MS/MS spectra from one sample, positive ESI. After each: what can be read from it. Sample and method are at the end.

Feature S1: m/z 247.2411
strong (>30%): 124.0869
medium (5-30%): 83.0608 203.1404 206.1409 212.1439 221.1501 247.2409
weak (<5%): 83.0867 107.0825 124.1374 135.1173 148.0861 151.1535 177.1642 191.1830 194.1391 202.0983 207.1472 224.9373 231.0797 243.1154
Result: Best ion formula, uncertain: C18H31+. This scan alone may not settle the call. Some main peaks are unassigned, so the spectrum may be mixed. It comes off at 7.8 min.

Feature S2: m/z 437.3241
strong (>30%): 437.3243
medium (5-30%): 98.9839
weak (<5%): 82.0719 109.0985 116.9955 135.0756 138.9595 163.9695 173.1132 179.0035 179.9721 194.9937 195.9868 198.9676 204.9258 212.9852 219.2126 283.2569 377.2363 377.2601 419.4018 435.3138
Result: Best ion formula, uncertain: C24H46NaO5+. This ion alone may not settle the call. It comes off at 7.8 min.

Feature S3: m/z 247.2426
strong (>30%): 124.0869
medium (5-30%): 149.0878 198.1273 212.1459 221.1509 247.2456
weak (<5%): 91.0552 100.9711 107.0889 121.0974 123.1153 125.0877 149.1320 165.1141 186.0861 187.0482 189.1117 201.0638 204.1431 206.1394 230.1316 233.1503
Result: Best ion formula, uncertain: C18H31+. This scan alone may not settle the call. Some main peaks are unassigned, so the spectrum may be mixed. It comes off at 7.8 min.

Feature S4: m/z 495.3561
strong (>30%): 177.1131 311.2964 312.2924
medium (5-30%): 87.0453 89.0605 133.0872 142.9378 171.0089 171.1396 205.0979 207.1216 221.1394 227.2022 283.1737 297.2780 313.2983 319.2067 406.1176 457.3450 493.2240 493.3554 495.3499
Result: Best ion formula, uncertain: C24H52N2O6P+. This scan alone may not settle the call. It comes off at 7.9 min.

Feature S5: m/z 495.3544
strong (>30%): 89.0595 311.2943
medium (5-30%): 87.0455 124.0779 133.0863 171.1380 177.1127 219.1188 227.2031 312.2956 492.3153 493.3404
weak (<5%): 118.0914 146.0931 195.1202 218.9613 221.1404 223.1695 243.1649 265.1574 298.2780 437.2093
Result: Best ion formula, uncertain: C24H52N2O6P+. This scan alone may not settle the call. It comes off at 7.9 min.
Annotated peaks: 311.2943 = C20H39O2+ (loss of C4H13N2O4P); 171.1380 = C10H19O2+

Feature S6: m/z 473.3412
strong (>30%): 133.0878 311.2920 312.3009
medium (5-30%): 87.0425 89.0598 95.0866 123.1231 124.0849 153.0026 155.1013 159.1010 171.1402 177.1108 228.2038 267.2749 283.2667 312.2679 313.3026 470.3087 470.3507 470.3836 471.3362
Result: Best ion formula, uncertain: C31H46NaO2+. This scan alone may not settle the call. It comes off at 7.9 min.

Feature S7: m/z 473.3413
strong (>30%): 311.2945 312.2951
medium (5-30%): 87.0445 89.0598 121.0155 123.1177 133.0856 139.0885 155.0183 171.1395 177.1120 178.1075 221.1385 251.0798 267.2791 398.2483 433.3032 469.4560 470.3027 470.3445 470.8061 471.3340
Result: Tentatively Phylloquinone, CC(=CCC1=C(C)C(=O)c2ccccc2C1=O)CCCC(C)CCCC(C)CCCC(C)C or a related isomer (C31H46O2, [M+Na]+). This scan alone may not settle the call. It comes off at 7.9 min.
Candidates for C31H46O2 [M+Na]+, with the chance of each: Phylloquinone, CC(=CCC1=C(C)C(=O)c2ccccc2C1=O)CCCC(C)CCCC(C)CCCC(C)C, p=0.53; other, p=0.47
Annotated peaks: 311.2945 = C20H39O2+ (loss of C11H7Na); 87.0445 = C4H7O2+

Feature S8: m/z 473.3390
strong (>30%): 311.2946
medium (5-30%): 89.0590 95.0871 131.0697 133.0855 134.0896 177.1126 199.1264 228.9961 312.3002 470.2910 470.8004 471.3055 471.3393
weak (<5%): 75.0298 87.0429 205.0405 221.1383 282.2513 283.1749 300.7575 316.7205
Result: Tentatively Phylloquinone, CC(=CCC1=C(C)C(=O)c2ccccc2C1=O)CCCC(C)CCCC(C)CCCC(C)C or a related isomer (C31H46O2, [M+Na]+). This scan alone may not settle the call. It comes off at 8.0 min.
Candidates for C31H46O2 [M+Na]+, with the chance of each: Phylloquinone, CC(=CCC1=C(C)C(=O)c2ccccc2C1=O)CCCC(C)CCCC(C)CCCC(C)C, p=0.52; other, p=0.48
Annotated peaks: 311.2946 = C20H39O2+ (loss of C11H7Na)

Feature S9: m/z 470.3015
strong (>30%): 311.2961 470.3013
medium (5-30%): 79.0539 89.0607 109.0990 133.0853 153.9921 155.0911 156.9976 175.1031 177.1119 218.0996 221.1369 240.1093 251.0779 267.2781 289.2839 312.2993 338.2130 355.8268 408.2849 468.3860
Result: By mass alone: 79.0539 C6H7+. It comes off at 8.0 min.

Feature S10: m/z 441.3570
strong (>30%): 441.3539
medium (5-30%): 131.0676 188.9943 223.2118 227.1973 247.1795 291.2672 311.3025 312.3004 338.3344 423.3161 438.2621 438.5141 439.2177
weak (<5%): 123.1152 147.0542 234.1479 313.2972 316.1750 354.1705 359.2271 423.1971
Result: Best ion formula, uncertain: C26H49O5+. This scan alone may not settle the call. It comes off at 8.0 min.

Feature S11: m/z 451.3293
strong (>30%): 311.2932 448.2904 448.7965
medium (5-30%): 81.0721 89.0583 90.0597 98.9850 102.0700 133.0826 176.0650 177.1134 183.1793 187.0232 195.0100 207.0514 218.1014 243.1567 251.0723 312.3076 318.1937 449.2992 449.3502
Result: Best ion formula, uncertain: C27H44N2NaO2+. This ion alone may not settle the call. It comes off at 8.0 min.

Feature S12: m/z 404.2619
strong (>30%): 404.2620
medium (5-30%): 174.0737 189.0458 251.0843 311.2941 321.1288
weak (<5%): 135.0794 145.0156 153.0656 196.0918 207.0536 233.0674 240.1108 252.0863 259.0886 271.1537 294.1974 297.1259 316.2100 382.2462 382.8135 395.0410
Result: Unassigned. It comes off at 8.0 min.

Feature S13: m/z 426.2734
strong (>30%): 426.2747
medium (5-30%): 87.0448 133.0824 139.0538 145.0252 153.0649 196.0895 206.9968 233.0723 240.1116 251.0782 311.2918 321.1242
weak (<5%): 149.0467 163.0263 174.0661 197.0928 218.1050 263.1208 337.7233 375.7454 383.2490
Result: By mass alone: 87.0448 C4H7O2+. It comes off at 8.0 min.

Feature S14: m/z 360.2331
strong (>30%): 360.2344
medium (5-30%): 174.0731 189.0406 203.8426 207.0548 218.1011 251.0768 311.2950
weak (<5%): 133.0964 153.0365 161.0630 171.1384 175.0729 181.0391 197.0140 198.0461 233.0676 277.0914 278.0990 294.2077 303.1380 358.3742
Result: By mass alone: 171.1384 C10H19O2+, 133.0964 C5H13N2O2+. It comes off at 8.1 min.

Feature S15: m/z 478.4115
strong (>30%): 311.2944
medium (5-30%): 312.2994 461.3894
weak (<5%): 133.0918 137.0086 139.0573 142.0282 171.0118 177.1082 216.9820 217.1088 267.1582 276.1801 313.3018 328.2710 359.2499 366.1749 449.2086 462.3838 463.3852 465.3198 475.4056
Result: Ion formula C26H56NO6+; adduct and structure open. Some main peaks are unassigned, so the spectrum may be mixed. It comes off at 8.2 min.

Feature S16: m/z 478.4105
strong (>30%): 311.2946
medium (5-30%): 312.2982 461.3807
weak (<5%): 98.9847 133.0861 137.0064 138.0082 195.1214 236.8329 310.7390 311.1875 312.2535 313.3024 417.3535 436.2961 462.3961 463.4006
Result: Ion formula C26H56NO6+; adduct and structure open. Some main peaks are unassigned, so the spectrum may be mixed. It comes off at 8.2 min.

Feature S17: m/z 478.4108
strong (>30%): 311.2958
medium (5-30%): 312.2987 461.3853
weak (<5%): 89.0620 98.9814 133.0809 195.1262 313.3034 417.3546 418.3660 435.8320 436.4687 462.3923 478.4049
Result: Ion formula C26H56NO6+; adduct and structure open. Some main peaks are unassigned, so the spectrum may be mixed. It comes off at 8.2 min.

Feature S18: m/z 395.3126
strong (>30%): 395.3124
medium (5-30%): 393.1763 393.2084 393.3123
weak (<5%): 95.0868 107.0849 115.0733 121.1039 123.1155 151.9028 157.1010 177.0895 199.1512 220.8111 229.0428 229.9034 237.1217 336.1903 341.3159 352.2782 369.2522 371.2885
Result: Best ion formula, uncertain: C24H43O4+. This scan alone may not settle the call. It comes off at 8.2 min.

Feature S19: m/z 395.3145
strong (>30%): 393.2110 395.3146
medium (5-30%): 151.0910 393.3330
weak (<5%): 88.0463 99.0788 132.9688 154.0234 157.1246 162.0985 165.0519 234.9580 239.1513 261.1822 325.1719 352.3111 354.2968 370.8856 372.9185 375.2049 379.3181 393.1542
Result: Best ion formula, uncertain: C24H43O4+. This scan alone may not settle the call. It comes off at 8.3 min.

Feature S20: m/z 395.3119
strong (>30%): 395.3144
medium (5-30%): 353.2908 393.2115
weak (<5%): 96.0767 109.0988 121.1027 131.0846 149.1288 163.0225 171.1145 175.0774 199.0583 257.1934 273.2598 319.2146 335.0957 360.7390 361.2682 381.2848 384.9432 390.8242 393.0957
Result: Best ion formula, uncertain: C22H44NaO4+. This ion alone may not settle the call. It comes off at 8.3 min.

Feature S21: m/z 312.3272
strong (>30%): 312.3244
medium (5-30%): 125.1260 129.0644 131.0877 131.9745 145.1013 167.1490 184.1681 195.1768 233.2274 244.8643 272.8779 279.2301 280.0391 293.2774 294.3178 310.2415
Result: Best ion formula, uncertain: C20H42NO+. This scan alone may not settle the call. It comes off at 8.3 min.

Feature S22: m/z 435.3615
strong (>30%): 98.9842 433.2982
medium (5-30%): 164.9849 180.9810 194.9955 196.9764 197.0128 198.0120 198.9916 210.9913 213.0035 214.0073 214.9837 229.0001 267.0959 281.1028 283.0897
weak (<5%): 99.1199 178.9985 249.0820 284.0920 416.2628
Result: Best ion formula, uncertain: C24H52O4P+. This scan alone may not settle the call. Some main peaks are unassigned, so the spectrum may be mixed. It comes off at 8.3 min.

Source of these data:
Sample origin: Homo sapiens
Instrument: maXis impact HD
This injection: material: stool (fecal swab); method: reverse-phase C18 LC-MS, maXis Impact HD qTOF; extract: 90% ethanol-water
Project: American Gut Phase 1 - Metabolomics
Keywords: human, stool, fecal, metabolome
Accession: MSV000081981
